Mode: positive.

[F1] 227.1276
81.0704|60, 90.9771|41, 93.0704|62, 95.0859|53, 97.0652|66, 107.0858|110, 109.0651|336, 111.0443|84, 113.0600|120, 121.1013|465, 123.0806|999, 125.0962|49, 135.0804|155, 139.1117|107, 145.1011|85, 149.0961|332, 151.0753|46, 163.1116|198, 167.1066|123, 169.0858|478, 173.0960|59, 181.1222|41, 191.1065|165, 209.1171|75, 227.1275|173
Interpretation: Ion C12H19O4+, likely [M+H]+ of C12H18O4; structure open. Estimated probability 0.86. Elutes at 295 s.
Fragment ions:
- m/z 81.0704 C6H9+
- m/z 93.0704 C7H9+
- m/z 95.0859 C7H11+
- m/z 97.0652 C6H9O+
- m/z 107.0858 C8H11+
- m/z 109.0651 C7H9O+
- m/z 111.0443 C6H7O2+
- m/z 113.0600 C6H9O2+
- m/z 125.0962 C8H13O+
- m/z 135.0804 C9H11O+ loss of C3H8O3
- m/z 139.1117 C9H15O+ loss of C3H4O3
- m/z 145.1011 C11H13+ loss of CH6O4
- m/z 149.0961 C10H13O+ loss of C2H6O3
- m/z 151.0753 C9H11O2+ loss of C3H8O2
- m/z 163.1116 C11H15O+ loss of CH2O2 + H2O
- m/z 167.1066 C10H15O2+ loss of C2H4O2
- m/z 169.0858 C9H13O3+ loss of C3H6O
- m/z 173.0960 C12H13O+ loss of 3 H2O
- m/z 181.1222 C11H17O2+ loss of CH2O2
- m/z 191.1065 C12H15O2+ loss of 2 H2O
- m/z 209.1171 C12H17O3+ loss of H2O
- m/z 227.1275 C12H19O4+ (precursor)

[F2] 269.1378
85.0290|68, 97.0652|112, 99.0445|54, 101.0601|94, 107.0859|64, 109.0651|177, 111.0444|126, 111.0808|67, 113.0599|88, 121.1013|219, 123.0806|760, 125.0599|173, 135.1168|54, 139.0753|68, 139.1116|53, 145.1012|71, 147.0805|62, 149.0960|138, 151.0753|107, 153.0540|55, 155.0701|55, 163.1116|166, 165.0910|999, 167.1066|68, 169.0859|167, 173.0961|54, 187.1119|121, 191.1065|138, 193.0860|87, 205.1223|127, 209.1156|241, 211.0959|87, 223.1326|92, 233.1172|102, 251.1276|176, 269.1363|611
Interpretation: Losses from the precursor: H2O to 251.1276, 2 H2O to 233.1172, CH2O2 + H2O to 205.1223. By mass alone: 147.0805 C10H11O+, 145.1012 C11H13+, 135.1168 C10H15+, 125.0599 C7H9O2+, 113.0599 C6H9O2+, 111.0808 C7H11O+, 111.0444 C6H7O2+, 109.0651 C7H9O+, 107.0859 C8H11+, 101.0601 C5H9O2+, 99.0445 C5H7O2+, 97.0652 C6H9O+, 85.0290 C4H5O2+. Elutes at 295 s.

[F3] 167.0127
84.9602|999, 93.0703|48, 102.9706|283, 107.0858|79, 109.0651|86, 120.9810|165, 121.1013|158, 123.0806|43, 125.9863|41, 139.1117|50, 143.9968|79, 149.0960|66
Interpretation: Likely inorganic or metal-containing ion. A better scan would help confirm this. Estimated probability 0.78. Elutes at 298 s.

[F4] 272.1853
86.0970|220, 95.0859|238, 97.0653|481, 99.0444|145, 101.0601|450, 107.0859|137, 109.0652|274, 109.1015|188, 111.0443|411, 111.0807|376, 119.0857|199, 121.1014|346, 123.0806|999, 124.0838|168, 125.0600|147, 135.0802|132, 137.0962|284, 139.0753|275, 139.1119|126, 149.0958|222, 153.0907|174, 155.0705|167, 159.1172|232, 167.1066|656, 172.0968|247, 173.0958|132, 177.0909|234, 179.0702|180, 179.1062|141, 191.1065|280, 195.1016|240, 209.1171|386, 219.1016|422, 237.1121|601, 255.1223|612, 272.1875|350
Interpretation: Ion formula C14H26NO4+; adduct and structure open. A better scan would help confirm this. Estimated probability 0.97. Elutes at 300 s.
Fragment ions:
- m/z 95.0859 C7H11+
- m/z 97.0653 C6H9O+
- m/z 99.0444 C5H7O2+
- m/z 101.0601 C5H9O2+
- m/z 107.0859 C8H11+
- m/z 109.0652 C7H9O+
- m/z 109.1015 C8H13+
- m/z 111.0443 C6H7O2+
- m/z 111.0807 C7H11O+
- m/z 119.0857 C9H11+
- m/z 125.0600 C7H9O2+
- m/z 135.0802 C9H11O+
- m/z 139.0753 C8H11O2+
- m/z 139.1119 C9H15O+
- m/z 149.0958 C10H13O+
- m/z 153.0907 C9H13O2+
- m/z 155.0705 C8H11O3+
- m/z 159.1172 C12H15+
- m/z 167.1066 C10H15O2+
- m/z 172.0968 C8H14NO3+
- m/z 173.0958 C12H13O+ loss of C2H13NO3
- m/z 177.0909 C11H13O2+ loss of C3H13NO2
- m/z 191.1065 C12H15O2+ loss of C2H11NO2
- m/z 195.1016 C11H15O3+ loss of C3H11NO
- m/z 209.1171 C12H17O3+ loss of C2H9NO
- m/z 272.1875 C14H26NO4+ (precursor)

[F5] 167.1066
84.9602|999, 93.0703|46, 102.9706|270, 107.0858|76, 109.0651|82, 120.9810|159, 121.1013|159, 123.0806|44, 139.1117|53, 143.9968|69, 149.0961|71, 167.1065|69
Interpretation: Ion C10H15O2+, likely [M+H]+ of C10H14O2; structure open. Some main peaks are unassigned, so the spectrum may be mixed. Elutes at 300 s.

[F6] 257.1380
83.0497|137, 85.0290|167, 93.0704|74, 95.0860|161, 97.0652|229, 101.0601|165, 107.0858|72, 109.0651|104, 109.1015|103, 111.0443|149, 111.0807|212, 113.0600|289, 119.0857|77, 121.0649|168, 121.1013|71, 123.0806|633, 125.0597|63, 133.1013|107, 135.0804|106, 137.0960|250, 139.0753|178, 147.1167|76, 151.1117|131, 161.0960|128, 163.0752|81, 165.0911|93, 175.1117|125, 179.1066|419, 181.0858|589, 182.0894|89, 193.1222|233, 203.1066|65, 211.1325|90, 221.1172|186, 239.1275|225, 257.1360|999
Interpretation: Losses from the precursor: H2O to 239.1275, 2 H2O to 221.1172, CH2O2 + H2O to 193.1222, C6H10O4 to 111.0807. By mass alone: 151.1117 C10H15O+, 135.0804 C9H11O+, 133.1013 C10H13+, 125.0597 C7H9O2+, 121.0649 C8H9O+, 119.0857 C9H11+, 113.0600 C6H9O2+, 111.0807 C7H11O+, 111.0443 C6H7O2+, 109.1015 C8H13+, 109.0651 C7H9O+, 107.0858 C8H11+, 101.0601 C5H9O2+, 97.0652 C6H9O+, 95.0860 C7H11+, 93.0704 C7H9+, 85.0290 C4H5O2+, 83.0497 C5H7O+. Elutes at 300 s.

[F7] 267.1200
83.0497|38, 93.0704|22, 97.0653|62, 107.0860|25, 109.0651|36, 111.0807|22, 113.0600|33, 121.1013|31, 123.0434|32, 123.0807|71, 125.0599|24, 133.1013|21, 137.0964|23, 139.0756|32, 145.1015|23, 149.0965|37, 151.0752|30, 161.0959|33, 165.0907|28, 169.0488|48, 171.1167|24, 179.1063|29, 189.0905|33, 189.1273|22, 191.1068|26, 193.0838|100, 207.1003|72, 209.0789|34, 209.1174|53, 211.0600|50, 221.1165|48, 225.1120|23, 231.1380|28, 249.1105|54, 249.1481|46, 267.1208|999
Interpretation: Best ion formula, uncertain: C12H20NaO5+. Estimated probability 0.65. Elutes at 303 s.
Fragment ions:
- m/z 83.0497 C5H7O+
- m/z 93.0704 C7H9+
- m/z 97.0653 C6H9O+
- m/z 107.0860 C8H11+
- m/z 109.0651 C7H9O+
- m/z 111.0807 C7H11O+
- m/z 113.0600 C6H9O2+
- m/z 125.0599 C7H9O2+
- m/z 133.1013 C10H13+
- m/z 139.0756 C8H11O2+
- m/z 145.1015 C11H13+
- m/z 149.0965 C10H13O+
- m/z 151.0752 C9H11O2+
- m/z 161.0959 C11H13O+
- m/z 165.0907 C10H13O2+
- m/z 179.1063 C11H15O2+ loss of CH5NaO3
- m/z 191.1068 C12H15O2+ loss of H5NaO3
- m/z 193.0838 C9H14NaO3+ loss of C3H6O2
- m/z 207.1003 C10H16NaO3+ loss of C2H4O2
- m/z 209.0789 C9H14NaO4+ loss of C3H6O
- m/z 209.1174 C12H17O3+ loss of H3NaO2
- m/z 225.1120 C12H17O4+ loss of H3NaO
- m/z 249.1105 C12H18NaO4+ loss of H2O
- m/z 267.1208 C12H20NaO5+ (precursor)

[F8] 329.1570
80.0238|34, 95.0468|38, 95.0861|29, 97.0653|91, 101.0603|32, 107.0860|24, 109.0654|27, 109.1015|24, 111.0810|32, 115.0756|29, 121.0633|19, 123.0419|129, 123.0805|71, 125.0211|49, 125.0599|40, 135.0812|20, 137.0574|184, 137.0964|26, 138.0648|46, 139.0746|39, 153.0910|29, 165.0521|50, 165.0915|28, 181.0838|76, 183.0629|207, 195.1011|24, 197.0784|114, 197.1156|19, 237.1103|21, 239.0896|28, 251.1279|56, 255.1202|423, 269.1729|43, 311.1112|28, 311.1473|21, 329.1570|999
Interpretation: Ion C14H26NaO7+, likely [M+Na]+ of C14H26O7; structure open. Estimated probability 0.79. Elutes at 306 s.
Fragment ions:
- m/z 95.0468 C4H8NaO+
- m/z 95.0861 C7H11+
- m/z 97.0653 C6H9O+
- m/z 101.0603 C5H9O2+
- m/z 107.0860 C8H11+
- m/z 109.0654 C7H9O+
- m/z 109.1015 C8H13+
- m/z 111.0810 C7H11O+
- m/z 115.0756 C6H11O2+
- m/z 121.0633 C6H10NaO+
- m/z 123.0419 C5H8NaO2+
- m/z 125.0211 C4H6NaO3+
- m/z 125.0599 C7H9O2+
- m/z 135.0812 C9H11O+
- m/z 137.0574 C6H10NaO2+
- m/z 153.0910 C9H13O2+
- m/z 165.0521 C7H10NaO3+
- m/z 165.0915 C10H13O2+
- m/z 181.0838 C8H14NaO3+
- m/z 183.0629 C7H12NaO4+
- m/z 197.0784 C8H14NaO4+
- m/z 197.1156 C9H18NaO3+
- m/z 237.1103 C11H18NaO4+ loss of C3H8O3
- m/z 239.0896 C10H16NaO5+ loss of C4H10O2
- m/z 251.1279 C14H19O4+ loss of H7NaO3
- m/z 255.1202 C11H20NaO5+ loss of C3H6O2
- m/z 311.1473 C14H24NaO6+ loss of H2O
- m/z 329.1570 C14H26NaO7+ (precursor)

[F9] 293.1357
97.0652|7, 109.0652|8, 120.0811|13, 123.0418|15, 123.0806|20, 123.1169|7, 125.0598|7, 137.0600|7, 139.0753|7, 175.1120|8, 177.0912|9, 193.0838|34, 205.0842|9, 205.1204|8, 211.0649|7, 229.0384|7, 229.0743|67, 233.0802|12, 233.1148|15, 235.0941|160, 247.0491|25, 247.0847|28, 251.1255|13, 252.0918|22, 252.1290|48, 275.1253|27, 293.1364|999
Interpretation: Best ion formula, uncertain: C14H22NaO5+. Estimated probability 0.56. Elutes at 309 s.
Fragment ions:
- m/z 97.0652 C6H9O+
- m/z 109.0652 C7H9O+
- m/z 123.0418 C5H8NaO2+
- m/z 123.1169 C9H15+
- m/z 125.0598 C7H9O2+
- m/z 137.0600 C8H9O2+
- m/z 139.0753 C8H11O2+
- m/z 175.1120 C12H15O+
- m/z 177.0912 C11H13O2+
- m/z 193.0838 C9H14NaO3+
- m/z 205.0842 C10H14NaO3+ loss of C4H8O2
- m/z 205.1204 C11H18NaO2+ loss of C3H4O3
- m/z 233.1148 C12H18NaO3+ loss of C2H4O2
- m/z 235.0941 C11H16NaO4+ loss of C3H6O
- m/z 251.1255 C12H20NaO4+ loss of C2H2O
- m/z 275.1253 C14H20NaO4+ loss of H2O
- m/z 293.1364 C14H22NaO5+ (precursor)

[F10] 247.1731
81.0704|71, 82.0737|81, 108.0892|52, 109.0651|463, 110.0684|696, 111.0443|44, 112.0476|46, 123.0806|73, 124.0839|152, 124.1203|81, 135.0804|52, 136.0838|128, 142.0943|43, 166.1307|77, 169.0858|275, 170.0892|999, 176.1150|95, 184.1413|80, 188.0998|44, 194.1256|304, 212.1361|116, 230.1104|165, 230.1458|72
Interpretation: Ion formula C12H24NO4+; adduct and structure open. What was isolated is the M+1 isotope of that ion. Elutes at 309 s.

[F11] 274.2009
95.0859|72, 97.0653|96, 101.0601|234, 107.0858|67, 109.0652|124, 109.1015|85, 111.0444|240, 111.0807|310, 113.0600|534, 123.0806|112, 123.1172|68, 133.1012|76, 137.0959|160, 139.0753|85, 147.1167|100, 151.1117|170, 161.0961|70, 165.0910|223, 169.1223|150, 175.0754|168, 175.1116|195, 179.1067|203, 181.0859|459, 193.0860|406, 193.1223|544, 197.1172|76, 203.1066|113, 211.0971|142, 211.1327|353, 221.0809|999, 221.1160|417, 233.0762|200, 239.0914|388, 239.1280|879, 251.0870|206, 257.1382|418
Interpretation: Ion C14H28NO4+, likely [M+NH4]+ of C14H24O4; structure open. Some main peaks are unassigned, so the spectrum may be mixed. Elutes at 311 s.

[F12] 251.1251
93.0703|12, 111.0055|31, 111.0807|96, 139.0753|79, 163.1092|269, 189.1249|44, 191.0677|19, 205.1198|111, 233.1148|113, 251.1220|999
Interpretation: Losses from the precursor: H2O to 233.1148, CH2O2 to 205.1198. By mass alone: 111.0807 C7H11O+. Elutes at 312 s.

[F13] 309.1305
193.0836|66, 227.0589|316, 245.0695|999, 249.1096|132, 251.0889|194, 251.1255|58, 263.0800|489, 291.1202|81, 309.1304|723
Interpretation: Ion C14H22NaO6+, likely [M+Na]+ of C14H22O6; structure open. Some main peaks are unassigned, so the spectrum may be mixed. Elutes at 312 s.

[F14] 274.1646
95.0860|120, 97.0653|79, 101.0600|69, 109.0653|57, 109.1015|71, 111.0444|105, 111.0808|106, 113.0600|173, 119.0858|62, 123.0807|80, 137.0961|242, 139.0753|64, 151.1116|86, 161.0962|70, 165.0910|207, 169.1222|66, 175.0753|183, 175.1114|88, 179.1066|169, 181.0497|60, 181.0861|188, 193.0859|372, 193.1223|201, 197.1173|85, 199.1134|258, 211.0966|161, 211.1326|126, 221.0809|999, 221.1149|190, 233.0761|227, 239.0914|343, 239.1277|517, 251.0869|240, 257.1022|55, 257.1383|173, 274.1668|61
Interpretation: Ion C13H24NO5+, likely [M+NH4]+ of C13H20O5; structure open. Estimated probability 0.97. Elutes at 316 s.
Fragment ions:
- m/z 95.0860 C7H11+
- m/z 97.0653 C6H9O+
- m/z 101.0600 C5H9O2+
- m/z 109.0653 C7H9O+
- m/z 109.1015 C8H13+
- m/z 111.0444 C6H7O2+
- m/z 111.0808 C7H11O+
- m/z 113.0600 C6H9O2+
- m/z 119.0858 C9H11+
- m/z 139.0753 C8H11O2+
- m/z 151.1116 C10H15O+
- m/z 161.0962 C11H13O+
- m/z 165.0910 C10H13O2+
- m/z 169.1222 C10H17O2+
- m/z 175.0753 C11H11O2+ loss of C2H13NO3
- m/z 175.1114 C12H15O+ loss of CH9NO4
- m/z 179.1066 C11H15O2+ loss of C2H9NO3
- m/z 181.0861 C10H13O3+ loss of C3H11NO2
- m/z 193.0859 C11H13O3+ loss of C2H11NO2
- m/z 193.1223 C12H17O2+ loss of CH7NO3
- m/z 197.1173 C11H17O3+ loss of C2H7NO2
- m/z 211.0966 C11H15O4+ loss of C2H9NO
- m/z 211.1326 C12H19O3+ loss of CH5NO2
- m/z 239.1277 C13H19O4+ loss of H2O + NH3
- m/z 257.1383 C13H21O5+ loss of NH3
- m/z 274.1668 C13H24NO5+ (precursor)

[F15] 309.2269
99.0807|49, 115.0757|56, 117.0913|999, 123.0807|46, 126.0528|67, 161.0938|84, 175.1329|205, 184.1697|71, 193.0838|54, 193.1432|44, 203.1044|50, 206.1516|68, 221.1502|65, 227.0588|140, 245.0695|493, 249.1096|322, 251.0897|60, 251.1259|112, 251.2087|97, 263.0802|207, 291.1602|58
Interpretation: Best ion formula, uncertain: C15H33O6+. A better scan would help confirm this. Elutes at 323 s.

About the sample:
MS platform: Q Exactive
Method: positive mode
Run type: blank
Data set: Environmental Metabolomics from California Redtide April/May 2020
